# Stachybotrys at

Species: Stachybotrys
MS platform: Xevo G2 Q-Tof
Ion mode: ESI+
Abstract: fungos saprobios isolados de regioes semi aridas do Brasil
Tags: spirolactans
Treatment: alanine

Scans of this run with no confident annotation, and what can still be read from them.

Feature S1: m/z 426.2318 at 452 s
95.0844   49 "C7H11+",
107.0853   107 "C8H11+",
109.1010   86 "C8H13+",
121.1003   85 "C9H13+",
123.0553   56,
135.1158   46 "C10H15+",
165.0530   54,
176.0340   573 "C9H6NO3+",
177.0391   59,
178.0506   145 "C9H8NO3+",
189.1612   71,
191.1794   149 "C14H23+",
294.1244   45,
366.2053   74 "C23H28NO3+ (C2H4O2 lost)",
384.2148   52 "C23H30NO4+ (C2H2O lost)",
386.2292   52,
412.2078   69,
426.2257   1000 "C25H32NO5+ precursor"
[M+H-H2O]+ of C25H33NO6; probably Chartarlactam K, CC(=O)OC1C(O)CC2(C)C(CCC(C)C23Cc2c(O)cc4c(c2O3)CNC4=O)C1(C)C or a near isomer. (p = 0.80).
Possible structures for C25H33NO6 [M+H-H2O]+ (probability): Chartarlactam K, CC(=O)OC1C(O)CC2(C)C(CCC(C)C23Cc2c(O)cc4c(c2O3)CNC4=O)C1(C)C, p=15%; CC(=O)OC1CCC23Oc4c(c(O)cc5c4C(O)NC5=O)CC2(C)C(C)CCC3C1(C)C, p=7%; Stachyin A, CC(=O)OC1CC2(C)C(CCC(C)C23Cc2c(O)cc4c(c2O3)CNC4=O)C(C)(C)C1O, p=7%; something else, p=71%

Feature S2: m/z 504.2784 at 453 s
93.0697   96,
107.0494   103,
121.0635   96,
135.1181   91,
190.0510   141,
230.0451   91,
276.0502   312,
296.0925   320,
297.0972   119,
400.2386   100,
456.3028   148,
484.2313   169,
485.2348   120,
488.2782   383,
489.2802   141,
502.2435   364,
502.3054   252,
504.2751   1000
Small ions: 107.0494 C7H7O+, 93.0697 C7H9+.

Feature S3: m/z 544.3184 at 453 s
136.0611   214,
339.0608   33,
394.2641   39,
412.2697   1000 "C23H34N5O2+",
413.2718   307,
542.3216   31,
544.3112   956 "C28H42N5O6+ precursor"
Best ion formula, uncertain: C28H42N5O6+. Likely class: Purine nucleosides. (p = 0.61)

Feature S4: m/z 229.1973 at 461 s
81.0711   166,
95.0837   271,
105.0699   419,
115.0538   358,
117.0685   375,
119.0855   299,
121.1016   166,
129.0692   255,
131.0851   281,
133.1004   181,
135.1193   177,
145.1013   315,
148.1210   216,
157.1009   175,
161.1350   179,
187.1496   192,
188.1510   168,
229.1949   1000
Best ion formula, uncertain: C17H25+.

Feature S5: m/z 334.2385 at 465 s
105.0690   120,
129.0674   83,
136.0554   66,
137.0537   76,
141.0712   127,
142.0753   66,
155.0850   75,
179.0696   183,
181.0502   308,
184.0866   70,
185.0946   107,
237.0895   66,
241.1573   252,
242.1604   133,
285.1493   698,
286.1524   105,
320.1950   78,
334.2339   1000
Small ions: 105.0690 C8H9+.

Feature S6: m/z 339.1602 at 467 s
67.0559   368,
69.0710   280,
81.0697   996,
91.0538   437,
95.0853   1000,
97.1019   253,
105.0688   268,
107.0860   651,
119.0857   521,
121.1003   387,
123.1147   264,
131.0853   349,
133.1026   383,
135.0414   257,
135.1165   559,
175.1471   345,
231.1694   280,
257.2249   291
Small ions: 135.1165 C10H15+, 131.0853 C10H11+, 121.1003 C9H13+, 119.0857 C9H11+, 107.0860 C8H11+, 97.1019 C7H13+, 95.0853 C7H11+, 91.0538 C7H7+, 81.0697 C6H9+. Often a marker: 91.0538 (benzyl or tropylium); isomers are possible.

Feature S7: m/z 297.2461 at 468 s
55.0542   270 "C4H7+",
67.0540   391 "C5H7+",
79.0527   240,
81.0699   615 "C6H9+",
91.0541   784 "C7H7+",
93.0702   348 "C7H9+",
95.0861   283 "C7H11+",
105.0443   184,
105.0700   423 "C8H9+",
107.0850   423 "C8H11+",
109.1005   222 "C8H13+",
117.0709   302,
119.0853   348 "C9H11+",
121.1021   343 "C9H13+",
133.1007   428 "C10H13+",
135.1181   270,
147.1178   184,
189.1631   1000
Ion formula C18H33O3+; adduct and structure open. (p = 0.93)

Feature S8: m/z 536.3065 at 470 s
105.0701   199 "C8H9+",
133.0647   212 "C9H9O+",
151.0745   66 "C9H11O2+",
178.0492   110 "C9H8NO3+",
189.1632   48 "C14H21+",
282.1124   113 "C17H16NO3+",
310.1081   73 "C18H16NO4+",
326.1037   48 "C18H16NO5+",
386.2329   263 "C23H32NO4+",
398.2346   57,
490.2939   98 "C31H40NO4+ (CH2O2 lost)",
502.2581   187 "C31H36NO5+ (CH6O lost)",
503.2646   85 "C31H37NO5+•",
504.2714   82 "C31H38NO5+ (CH4O lost)",
518.2888   403 "C32H40NO5+ (H2O lost)",
519.2944   139,
520.3011   98,
536.3011   1000 "C32H42NO6+ precursor"
Best ion formula, uncertain: C32H42NO6+. (p = 0.58)

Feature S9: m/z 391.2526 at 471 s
107.0492   41 "C7H7O+",
135.0440   73 "C8H7O2+",
135.1170   58 "C10H15+",
137.0598   33,
163.0387   1000 "C9H7O3+",
164.0420   145,
165.0544   704 "C9H9O3+",
166.0584   79,
371.2215   707,
372.2250   328,
373.2303   85,
389.2310   41
Ion C23H35O5+, likely [M+H]+ of C23H34O5; structure open. (p = 0.84).
Possible structures for C23H34O5 [M+H]+ (probability): Cylindrocarpol, CC(=CCc1c(O)cc(C)c(C=O)c1O)CCC=C(C)CCC(O)C(C)(C)O, p=20%; CC(=CCc1c(O)cc(C)c(C(=O)O)c1O)CCC1(C)C(C)CCC(O)C1C, p=12%; Parvisporin, CC(=CCc1c(O)cc(CO)c(C=O)c1O)CCC=C(C)CCCC(C)(C)O, p=6%; Grifolinol, CC(C)=CCCC(C)(O)CCCC(C)=CCc1c(O)cc(C)c(C(=O)O)c1O, p=3%; something else, p=59%

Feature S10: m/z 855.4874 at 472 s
428.2429   1000 "C25H34NO5+",
429.2457   285,
430.2490   41,
855.4777   110 "C50H67N2O10+ precursor"
Tentatively Stachybomycin E, CC(=O)OC1CCC2(C)C(CCC(C)C23Cc2c(O)cc4c(c2O3)CN=C4O)C1(C)C or a related isomer (C25H33NO5, [2M+H]+). Another ion of the same compound would help confirm this. (p = 0.59)

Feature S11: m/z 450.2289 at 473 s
81.0332   27 "C5H5O+",
81.0709   23,
113.0614   33,
117.0678   21,
145.0979   24,
167.1031   26 "C8H16NaO2+",
181.0530   32 "C12H7NO+•",
187.1517   20,
252.0089   20,
369.2543   44,
373.1979   28,
398.2393   23,
408.2158   26,
409.1953   71 "C23H30NaO5+ (C2H3N lost)",
410.2059   51,
411.2166   28 "C25H31O5+ (H2NNa lost)",
433.2560   38,
450.2254   1000 "C25H33NNaO5+ precursor"
Best ion formula, uncertain: C25H33NNaO5+. Another ion of the same compound would help confirm this. (p = 0.68)

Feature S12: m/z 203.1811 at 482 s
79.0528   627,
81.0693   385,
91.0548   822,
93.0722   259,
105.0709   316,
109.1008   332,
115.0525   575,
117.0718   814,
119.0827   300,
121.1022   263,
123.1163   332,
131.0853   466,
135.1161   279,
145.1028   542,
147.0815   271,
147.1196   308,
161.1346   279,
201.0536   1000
Ion formula C15H23+; adduct and structure open. Much of the strong signal is not assigned to this ion.

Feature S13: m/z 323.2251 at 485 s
79.0534   340 "C6H7+",
81.0702   598 "C6H9+",
91.0539   1000 "C7H7+",
93.0698   471 "C7H9+",
99.0805   348 "C6H11O+",
105.0697   801 "C8H9+",
107.0856   397 "C8H11+",
109.1006   375 "C8H13+",
117.0697   540 "C9H9+",
119.0856   416 "C9H11+",
123.0798   425 "C8H11O+",
125.0957   391 "C8H13O+",
131.0846   513 "C10H11+",
133.1008   457 "C10H13+",
151.1107   390 "C10H15O+",
189.1637   751 "C14H21+",
287.2010   467 "C19H27O2+ (2 H2O lost)",
305.2095   471 "C19H29O3+ (H2O lost)"
Best ion formula, uncertain: C19H31O4+. (p = 0.65)

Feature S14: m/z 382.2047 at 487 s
69.0711   116,
95.0862   97 "C7H11+",
107.0882   127,
121.1016   155 "C9H13+",
123.1176   95 "C9H15+",
178.0497   368 "C9H8NO3+",
189.0541   93 "C11H9O3+",
192.0287   1000 "C9H6NO4+",
193.0327   99,
230.0447   254 "C12H8NO4+",
258.0763   133 "C14H12NO4+",
270.0791   144,
272.0925   122 "C15H14NO4+",
284.0923   87 "C16H14NO4+ (C7H14 lost)",
286.1059   120 "C16H16NO4+ (C7H12 lost)",
298.1061   105 "C17H16NO4+ (C6H12 lost)",
326.1380   187 "C19H20NO4+ (C4H8 lost)",
382.2021   331 "C23H28NO4+ precursor"
Best ion formula, uncertain: C23H28NO4+. (p = 0.63)

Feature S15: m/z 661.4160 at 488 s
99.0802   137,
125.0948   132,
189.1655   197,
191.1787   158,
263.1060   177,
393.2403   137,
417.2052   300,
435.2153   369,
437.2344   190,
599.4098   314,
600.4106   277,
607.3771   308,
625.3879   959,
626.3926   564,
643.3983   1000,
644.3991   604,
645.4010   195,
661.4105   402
Neutral losses: H2O to 643.3983, 2 H2O to 625.3879, 3 H2O to 607.3771.
